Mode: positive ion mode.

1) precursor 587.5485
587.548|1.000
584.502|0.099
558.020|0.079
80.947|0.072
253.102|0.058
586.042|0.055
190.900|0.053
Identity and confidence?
Ion formula C36H72N2NaO2+; adduct and structure open. Another ion of the same compound would help confirm this. Observed at 10.9 min.

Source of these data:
Sample origin: Acinonyx jubatus
MS platform: maXis
Study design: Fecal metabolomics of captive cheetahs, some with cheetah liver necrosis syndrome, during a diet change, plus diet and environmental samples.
Health: healthy
Material: feces
Study: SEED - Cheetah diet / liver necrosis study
